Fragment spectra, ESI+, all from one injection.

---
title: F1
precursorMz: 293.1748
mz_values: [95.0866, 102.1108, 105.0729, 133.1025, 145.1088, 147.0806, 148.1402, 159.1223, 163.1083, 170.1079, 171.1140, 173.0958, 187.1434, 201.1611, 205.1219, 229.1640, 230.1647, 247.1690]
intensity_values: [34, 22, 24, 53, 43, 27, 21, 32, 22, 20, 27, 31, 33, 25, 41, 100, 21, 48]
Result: Ion C17H25O4+, likely [M+H]+ of C17H24O4; structure open. Some main peaks are unassigned, so the spectrum may be mixed. tR 4.1 min.

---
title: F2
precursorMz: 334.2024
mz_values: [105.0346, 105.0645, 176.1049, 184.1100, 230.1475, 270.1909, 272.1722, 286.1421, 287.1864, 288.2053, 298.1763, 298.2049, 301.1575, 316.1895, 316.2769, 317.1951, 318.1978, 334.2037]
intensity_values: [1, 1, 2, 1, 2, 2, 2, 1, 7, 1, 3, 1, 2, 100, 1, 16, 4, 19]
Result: Ion C19H28NO4+, likely [M+H]+ of C19H27NO4; structure open. This scan alone may not settle the call. tR 3.1 min.
Fragment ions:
- 334.2037: C19H28NO4+ precursor
- 316.1895: C19H26NO3+ (H2O lost)

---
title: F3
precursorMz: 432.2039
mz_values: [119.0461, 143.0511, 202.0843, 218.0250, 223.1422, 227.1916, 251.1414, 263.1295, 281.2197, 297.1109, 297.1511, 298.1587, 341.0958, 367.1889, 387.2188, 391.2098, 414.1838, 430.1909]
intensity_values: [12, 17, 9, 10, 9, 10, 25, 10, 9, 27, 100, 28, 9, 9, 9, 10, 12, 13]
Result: Formula: undetermined. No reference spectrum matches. tR 4.3 min.

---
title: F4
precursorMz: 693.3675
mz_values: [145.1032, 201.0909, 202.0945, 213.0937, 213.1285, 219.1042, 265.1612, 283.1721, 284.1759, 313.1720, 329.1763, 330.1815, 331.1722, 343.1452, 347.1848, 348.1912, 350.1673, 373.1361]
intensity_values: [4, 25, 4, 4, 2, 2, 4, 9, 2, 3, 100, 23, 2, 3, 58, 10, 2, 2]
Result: Ion formula probably C40H53O10+. tR 4.0 min.
Fragment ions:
- 347.1848: C20H27O5+
- 329.1763: C20H25O4+
- 201.0909: C13H13O2+

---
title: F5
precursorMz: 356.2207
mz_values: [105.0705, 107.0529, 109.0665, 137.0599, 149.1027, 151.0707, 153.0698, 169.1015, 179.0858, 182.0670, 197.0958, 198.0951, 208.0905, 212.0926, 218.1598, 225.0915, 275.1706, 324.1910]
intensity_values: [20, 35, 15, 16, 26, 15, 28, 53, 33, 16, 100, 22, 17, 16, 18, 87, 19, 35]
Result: Ion formula probably C22H30NO3+. Some main peaks are unassigned, so the spectrum may be mixed. tR 4.0 min.

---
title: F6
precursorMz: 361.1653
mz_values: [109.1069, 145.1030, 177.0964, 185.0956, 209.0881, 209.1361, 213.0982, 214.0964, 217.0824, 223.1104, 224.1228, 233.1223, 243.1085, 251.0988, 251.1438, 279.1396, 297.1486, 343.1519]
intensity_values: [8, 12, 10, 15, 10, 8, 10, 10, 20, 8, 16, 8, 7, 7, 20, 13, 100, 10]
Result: Ion C20H25O6+, likely [M+H]+ of C20H24O6; structure open. tR 3.6 min.
Fragment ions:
- 343.1519: C20H23O5+ (H2O lost)
- 297.1486: C19H21O3+ (CH2O2 + H2O lost)
- 279.1396: C19H19O2+ (CH6O4 lost)
- 251.1438: C18H19O+
- 223.1104: C16H15O+
- 185.0956: C13H13O+

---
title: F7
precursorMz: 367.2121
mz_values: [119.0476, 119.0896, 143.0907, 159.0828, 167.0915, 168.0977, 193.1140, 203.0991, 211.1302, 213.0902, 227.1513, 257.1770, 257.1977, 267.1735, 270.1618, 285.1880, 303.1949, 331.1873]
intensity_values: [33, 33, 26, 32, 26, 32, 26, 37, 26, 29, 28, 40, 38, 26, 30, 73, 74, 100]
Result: Ion formula probably C20H31O6+. This scan alone may not settle the call. Some main peaks are unassigned, so the spectrum may be mixed. tR 4.3 min.

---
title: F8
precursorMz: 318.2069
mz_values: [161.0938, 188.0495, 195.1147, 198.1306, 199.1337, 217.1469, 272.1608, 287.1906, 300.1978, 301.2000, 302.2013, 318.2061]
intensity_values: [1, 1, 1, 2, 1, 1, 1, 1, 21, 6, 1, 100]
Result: Ion formula probably C19H28NO3+. This scan alone may not settle the call. tR 3.3 min.
Fragment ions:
- 318.2061: C19H28NO3+ precursor
- 300.1978: C19H26NO2+ (H2O lost)

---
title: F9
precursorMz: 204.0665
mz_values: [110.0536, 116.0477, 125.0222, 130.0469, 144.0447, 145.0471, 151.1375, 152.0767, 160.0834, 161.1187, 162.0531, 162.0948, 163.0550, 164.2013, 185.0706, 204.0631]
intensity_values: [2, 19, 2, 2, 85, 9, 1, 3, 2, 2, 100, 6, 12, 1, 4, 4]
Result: Ion formula probably C11H10NO3+. This scan alone may not settle the call. Some main peaks are unassigned, so the spectrum may be mixed. tR 2.9 min.

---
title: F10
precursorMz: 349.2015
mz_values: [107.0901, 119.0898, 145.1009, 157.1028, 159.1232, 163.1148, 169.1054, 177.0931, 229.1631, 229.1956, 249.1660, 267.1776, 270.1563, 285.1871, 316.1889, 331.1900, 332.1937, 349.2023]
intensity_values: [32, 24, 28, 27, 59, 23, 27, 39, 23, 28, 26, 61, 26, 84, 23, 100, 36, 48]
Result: Ion C20H29O5+, likely [M+H]+ of C20H28O5; structure open. Some main peaks are unassigned, so the spectrum may be mixed. tR 3.8 min.

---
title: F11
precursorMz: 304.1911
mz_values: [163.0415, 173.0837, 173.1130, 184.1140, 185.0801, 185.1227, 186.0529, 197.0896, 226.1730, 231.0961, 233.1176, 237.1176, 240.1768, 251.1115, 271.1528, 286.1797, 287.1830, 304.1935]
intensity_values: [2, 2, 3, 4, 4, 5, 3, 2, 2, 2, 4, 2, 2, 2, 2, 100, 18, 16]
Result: Ion formula probably C18H26NO3+. Another ion of the same compound would help confirm this. tR 3.3 min.
Fragment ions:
- 304.1935: C18H26NO3+ precursor
- 286.1797: C18H24NO2+ (H2O lost)

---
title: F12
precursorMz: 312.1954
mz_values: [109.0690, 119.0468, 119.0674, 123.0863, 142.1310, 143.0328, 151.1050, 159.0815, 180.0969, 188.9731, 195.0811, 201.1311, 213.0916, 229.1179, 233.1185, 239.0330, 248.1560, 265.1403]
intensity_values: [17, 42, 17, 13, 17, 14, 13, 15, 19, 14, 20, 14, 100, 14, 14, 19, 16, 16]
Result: Ion C20H26NO2+, likely [M+H]+ of C20H25NO2; structure open. Some main peaks are unassigned, so the spectrum may be mixed. tR 3.6 min.

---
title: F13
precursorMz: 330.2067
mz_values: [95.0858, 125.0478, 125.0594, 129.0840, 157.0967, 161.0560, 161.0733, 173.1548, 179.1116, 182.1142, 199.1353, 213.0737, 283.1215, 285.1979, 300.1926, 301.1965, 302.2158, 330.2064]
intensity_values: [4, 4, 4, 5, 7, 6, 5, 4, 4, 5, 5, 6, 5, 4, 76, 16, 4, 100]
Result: Ion formula probably C20H28NO3+. tR 3.4 min.

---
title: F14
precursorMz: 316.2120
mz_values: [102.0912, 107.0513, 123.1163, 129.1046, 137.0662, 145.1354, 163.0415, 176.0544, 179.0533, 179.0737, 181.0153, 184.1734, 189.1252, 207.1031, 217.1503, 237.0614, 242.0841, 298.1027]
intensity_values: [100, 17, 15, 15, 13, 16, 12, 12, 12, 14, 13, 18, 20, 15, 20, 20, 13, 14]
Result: Ion formula probably C16H30NO5+. This scan alone may not settle the call. Some main peaks are unassigned, so the spectrum may be mixed. tR 2.4 min.

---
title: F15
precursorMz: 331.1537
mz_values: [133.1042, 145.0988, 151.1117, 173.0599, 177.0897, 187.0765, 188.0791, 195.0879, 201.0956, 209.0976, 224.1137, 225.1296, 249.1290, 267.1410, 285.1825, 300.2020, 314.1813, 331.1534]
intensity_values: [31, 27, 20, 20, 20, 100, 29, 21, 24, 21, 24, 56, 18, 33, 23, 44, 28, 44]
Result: Ion formula probably C19H23O5+. Some main peaks are unassigned, so the spectrum may be mixed. tR 3.7 min.

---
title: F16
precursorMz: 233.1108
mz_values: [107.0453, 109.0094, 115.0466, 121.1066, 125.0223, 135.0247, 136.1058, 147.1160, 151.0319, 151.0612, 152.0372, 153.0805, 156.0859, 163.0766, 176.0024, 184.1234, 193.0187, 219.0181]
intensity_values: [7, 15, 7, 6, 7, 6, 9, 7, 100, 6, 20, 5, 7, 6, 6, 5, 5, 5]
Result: [M+H]+ of C13H16N2S, probably N-Cyclohexyl-1,3-benzothiazol-2-amine, c1ccc2sc(NC3CCCCC3)nc2c1. Likely class: Benzothiazoles. This scan alone may not settle the call. tR 4.3 min.
Chance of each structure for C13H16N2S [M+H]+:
- N-Cyclohexyl-1,3-benzothiazol-2-amine, c1ccc2sc(NC3CCCCC3)nc2c1, p=0.72
- something else, p=0.28
Fragment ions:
- 151.0319: C7H7N2S+ from *Nc1nc2ccccc2s1
- 147.1160: C11H15+ (C2H2N2S lost)
- 109.0094: C6H5S+

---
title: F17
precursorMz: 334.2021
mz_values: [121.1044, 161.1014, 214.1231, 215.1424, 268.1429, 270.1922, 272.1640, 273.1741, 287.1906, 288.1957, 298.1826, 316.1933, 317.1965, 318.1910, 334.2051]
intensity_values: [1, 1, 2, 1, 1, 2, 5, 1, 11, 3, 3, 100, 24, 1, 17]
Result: Composition C19H28NO4+; not identified further. This scan alone may not settle the call. tR 3.1 min.

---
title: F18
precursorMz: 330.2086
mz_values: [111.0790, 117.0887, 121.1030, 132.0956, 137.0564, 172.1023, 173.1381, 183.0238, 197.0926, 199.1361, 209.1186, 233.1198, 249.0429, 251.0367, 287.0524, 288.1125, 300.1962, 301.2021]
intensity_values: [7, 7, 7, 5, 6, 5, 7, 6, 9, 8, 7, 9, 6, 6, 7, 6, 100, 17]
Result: Small ions: 173.1381 C7H17N4O+. Candidate ion formulas, none certain: C20H28NO3+ (46% of fragment height). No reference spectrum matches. tR 3.4 min.

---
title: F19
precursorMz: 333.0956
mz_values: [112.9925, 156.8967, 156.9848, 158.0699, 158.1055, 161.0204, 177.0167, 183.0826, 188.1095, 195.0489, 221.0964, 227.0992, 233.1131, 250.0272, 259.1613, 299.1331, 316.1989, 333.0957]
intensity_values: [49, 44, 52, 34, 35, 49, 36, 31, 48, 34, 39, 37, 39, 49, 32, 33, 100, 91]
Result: Formula: undetermined. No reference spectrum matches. tR 2.8 min.

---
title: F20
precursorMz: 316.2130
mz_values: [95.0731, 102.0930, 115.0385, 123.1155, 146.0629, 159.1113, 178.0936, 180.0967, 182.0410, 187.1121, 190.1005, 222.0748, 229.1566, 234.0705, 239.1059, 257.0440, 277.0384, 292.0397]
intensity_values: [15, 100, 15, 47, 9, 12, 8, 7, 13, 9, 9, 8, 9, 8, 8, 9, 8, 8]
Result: Ion formula probably C16H30NO5+. This scan alone may not settle the call. Some main peaks are unassigned, so the spectrum may be mixed. tR 2.3 min.

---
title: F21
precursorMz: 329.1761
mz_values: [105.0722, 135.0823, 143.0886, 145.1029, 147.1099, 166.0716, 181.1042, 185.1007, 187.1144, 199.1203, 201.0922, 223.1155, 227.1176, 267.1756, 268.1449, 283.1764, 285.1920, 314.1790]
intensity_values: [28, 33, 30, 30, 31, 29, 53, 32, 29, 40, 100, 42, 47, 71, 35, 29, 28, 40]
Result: Composition C20H25O4+; not identified further. This scan alone may not settle the call. Some main peaks are unassigned, so the spectrum may be mixed. tR 4.0 min.

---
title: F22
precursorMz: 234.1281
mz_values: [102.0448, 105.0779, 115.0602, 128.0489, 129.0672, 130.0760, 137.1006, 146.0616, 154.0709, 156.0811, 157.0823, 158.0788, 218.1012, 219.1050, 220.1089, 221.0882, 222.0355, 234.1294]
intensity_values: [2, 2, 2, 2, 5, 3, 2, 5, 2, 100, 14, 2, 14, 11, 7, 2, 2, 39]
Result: Neutral losses: C6H6 to 156.0811. Small ions: 156.0811 C11H10N+. Candidate ion formulas, none certain: C17H16N+ (33% of fragment height). The first would be C17H15N as [M+H]+. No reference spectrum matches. tR 4.2 min.

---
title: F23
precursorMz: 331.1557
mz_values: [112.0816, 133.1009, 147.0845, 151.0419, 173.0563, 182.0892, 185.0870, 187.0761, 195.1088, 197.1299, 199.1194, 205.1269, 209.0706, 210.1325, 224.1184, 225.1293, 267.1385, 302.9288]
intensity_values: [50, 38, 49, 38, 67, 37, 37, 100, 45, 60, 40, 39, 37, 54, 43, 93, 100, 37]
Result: Composition C19H23O5+; not identified further. This scan alone may not settle the call. Some main peaks are unassigned, so the spectrum may be mixed. tR 3.6 min.

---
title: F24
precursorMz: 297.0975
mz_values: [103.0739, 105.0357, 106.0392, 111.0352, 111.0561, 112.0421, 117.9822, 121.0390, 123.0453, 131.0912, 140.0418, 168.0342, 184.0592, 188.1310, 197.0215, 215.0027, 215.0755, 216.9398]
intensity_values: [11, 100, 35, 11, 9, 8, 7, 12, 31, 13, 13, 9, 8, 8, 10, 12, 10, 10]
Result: Small ions: 111.0561 C5H7N2O+. Formula: undetermined. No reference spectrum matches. tR 1.3 min.

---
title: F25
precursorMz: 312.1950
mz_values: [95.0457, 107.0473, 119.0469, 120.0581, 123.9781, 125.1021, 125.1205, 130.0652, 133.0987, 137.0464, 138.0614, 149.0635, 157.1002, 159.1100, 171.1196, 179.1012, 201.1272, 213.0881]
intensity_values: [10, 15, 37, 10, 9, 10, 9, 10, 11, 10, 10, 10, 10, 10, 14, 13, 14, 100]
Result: Composition C20H26NO2+; not identified further. This scan alone may not settle the call. Some main peaks are unassigned, so the spectrum may be mixed. tR 3.6 min.

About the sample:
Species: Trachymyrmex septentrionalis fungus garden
Mass spectrometer: maXis
Study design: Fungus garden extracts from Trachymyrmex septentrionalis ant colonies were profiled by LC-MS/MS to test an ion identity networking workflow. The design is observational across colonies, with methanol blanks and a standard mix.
Preparation in this study: Fungus gardens extracted with dichloromethane:methanol 2:1; UltiMate 3000 UPLC, Kinetex C18 1.7 um 50x2.1 mm column, maXis Q-TOF, ESI positive.
Run details: material: fungus garden; latitude and longitude as deposited: 34.92 N, 79.35 W; method: reverse phase C18, ESI positive, maXis Q-TOF; extract: dichloromethane-methanol 2:1
Study: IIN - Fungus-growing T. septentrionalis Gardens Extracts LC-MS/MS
